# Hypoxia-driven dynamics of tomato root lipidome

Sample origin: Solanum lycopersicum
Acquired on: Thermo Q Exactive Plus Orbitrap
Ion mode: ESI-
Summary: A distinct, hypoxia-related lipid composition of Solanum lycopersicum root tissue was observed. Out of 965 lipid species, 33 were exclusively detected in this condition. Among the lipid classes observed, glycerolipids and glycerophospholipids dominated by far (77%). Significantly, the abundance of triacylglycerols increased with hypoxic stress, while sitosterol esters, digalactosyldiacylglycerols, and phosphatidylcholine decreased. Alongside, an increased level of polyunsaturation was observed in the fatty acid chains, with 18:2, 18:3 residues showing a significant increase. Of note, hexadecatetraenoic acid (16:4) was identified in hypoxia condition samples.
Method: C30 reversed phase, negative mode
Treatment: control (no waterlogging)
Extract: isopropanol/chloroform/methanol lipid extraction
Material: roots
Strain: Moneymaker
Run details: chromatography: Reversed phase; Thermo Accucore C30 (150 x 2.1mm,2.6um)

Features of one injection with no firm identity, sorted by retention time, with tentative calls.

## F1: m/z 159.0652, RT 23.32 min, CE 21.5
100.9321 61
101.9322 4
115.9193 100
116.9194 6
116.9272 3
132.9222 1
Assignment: Reads as inorganic or metal-containing ion. The spectrum may be mixed.

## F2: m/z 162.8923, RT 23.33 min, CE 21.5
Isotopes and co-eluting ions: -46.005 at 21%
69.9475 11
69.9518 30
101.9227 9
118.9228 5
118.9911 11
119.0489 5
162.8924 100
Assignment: Reads as inorganic or metal-containing ion.

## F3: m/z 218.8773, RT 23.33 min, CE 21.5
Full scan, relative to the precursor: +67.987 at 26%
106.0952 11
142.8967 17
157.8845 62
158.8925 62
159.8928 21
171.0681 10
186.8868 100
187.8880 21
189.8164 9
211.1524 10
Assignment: Reads as inorganic or metal-containing ion.

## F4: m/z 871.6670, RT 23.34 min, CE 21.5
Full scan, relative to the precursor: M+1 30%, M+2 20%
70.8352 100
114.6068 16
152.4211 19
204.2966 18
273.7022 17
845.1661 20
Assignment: Best ion formula, uncertain: C53H91O9-. A better scan would help confirm this. Some main peaks are unassigned, so the spectrum may be mixed.

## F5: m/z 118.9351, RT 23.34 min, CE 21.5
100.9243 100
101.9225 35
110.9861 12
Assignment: Reads as inorganic or metal-containing ion. A better scan would help confirm this. The spectrum may be mixed.

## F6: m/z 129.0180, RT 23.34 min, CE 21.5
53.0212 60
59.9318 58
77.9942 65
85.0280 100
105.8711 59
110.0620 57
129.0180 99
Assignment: Reads as inorganic or metal-containing ion. A better scan would help confirm this. The spectrum may be mixed.

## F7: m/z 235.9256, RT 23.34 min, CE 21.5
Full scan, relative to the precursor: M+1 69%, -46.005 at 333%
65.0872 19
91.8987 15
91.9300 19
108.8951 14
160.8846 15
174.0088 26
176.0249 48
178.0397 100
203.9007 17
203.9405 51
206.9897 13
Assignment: Reads as inorganic or metal-containing ion. A better scan would help confirm this.

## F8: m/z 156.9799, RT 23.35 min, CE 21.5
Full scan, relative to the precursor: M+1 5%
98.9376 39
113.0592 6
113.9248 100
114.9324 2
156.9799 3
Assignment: Reads as inorganic or metal-containing ion.

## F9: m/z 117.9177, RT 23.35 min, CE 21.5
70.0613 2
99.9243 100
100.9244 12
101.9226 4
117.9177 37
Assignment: Reads as inorganic or metal-containing ion. A better scan would help confirm this. The spectrum may be mixed.

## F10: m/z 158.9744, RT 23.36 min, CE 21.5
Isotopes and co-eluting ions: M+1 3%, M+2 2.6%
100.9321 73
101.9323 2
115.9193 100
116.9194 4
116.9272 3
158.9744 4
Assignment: Reads as inorganic or metal-containing ion.

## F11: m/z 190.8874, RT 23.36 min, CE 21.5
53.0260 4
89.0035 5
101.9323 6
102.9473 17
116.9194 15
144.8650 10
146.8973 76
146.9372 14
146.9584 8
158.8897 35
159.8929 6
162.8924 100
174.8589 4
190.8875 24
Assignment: Reads as inorganic or metal-containing ion. The spectrum may be mixed.

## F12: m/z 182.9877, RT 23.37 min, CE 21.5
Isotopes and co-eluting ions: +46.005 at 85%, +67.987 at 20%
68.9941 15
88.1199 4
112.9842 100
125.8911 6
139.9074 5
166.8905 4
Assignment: Reads as inorganic or metal-containing ion. A better scan would help confirm this.

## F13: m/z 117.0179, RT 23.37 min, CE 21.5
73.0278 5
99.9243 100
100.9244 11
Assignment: Reads as inorganic or metal-containing ion. A better scan would help confirm this. The spectrum may be mixed.

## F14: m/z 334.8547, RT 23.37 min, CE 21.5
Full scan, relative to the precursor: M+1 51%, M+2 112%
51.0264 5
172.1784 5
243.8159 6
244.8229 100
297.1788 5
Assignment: Reads as inorganic or metal-containing ion.

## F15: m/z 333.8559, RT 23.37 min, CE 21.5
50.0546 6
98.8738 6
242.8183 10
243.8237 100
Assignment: Reads as inorganic or metal-containing ion.

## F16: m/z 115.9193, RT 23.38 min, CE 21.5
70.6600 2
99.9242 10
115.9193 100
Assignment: Reads as inorganic or metal-containing ion. A better scan would help confirm this.

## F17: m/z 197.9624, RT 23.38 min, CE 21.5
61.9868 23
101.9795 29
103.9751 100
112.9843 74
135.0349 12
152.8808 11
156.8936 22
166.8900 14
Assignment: Reads as inorganic or metal-containing ion.

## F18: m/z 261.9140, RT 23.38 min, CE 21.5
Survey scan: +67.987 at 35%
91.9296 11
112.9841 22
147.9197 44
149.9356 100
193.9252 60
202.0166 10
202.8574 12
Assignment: Reads as inorganic or metal-containing ion.

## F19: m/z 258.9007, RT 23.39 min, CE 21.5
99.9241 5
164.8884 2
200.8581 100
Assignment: Reads as inorganic or metal-containing ion. A better scan would help confirm this.

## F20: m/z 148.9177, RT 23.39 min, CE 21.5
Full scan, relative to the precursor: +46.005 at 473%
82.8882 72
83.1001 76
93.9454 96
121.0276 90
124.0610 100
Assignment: Reads as inorganic or metal-containing ion. A better scan would help confirm this.

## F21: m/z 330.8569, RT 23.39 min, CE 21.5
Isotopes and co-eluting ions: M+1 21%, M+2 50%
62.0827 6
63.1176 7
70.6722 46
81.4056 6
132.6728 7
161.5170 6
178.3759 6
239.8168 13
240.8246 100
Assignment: Reads as inorganic or metal-containing ion. A better scan would help confirm this.

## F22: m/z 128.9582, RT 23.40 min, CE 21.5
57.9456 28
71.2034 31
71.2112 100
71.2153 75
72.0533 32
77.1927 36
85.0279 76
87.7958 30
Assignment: Reads as inorganic or metal-containing ion. A better scan would help confirm this. The spectrum may be mixed.

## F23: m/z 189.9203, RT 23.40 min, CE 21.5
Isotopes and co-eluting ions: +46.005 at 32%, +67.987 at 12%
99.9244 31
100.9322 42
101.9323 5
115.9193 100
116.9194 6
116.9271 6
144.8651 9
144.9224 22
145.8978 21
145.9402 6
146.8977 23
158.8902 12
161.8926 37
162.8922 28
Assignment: Reads as inorganic or metal-containing ion.

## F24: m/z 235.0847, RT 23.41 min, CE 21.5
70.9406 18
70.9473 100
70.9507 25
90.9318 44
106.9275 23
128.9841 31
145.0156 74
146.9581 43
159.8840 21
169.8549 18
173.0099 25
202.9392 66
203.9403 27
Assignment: Reads as inorganic or metal-containing ion. A better scan would help confirm this.

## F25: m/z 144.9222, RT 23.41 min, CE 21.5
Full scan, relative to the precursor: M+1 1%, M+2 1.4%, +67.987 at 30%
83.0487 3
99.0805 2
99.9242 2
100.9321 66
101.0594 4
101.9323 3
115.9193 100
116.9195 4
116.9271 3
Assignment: Reads as inorganic or metal-containing ion.
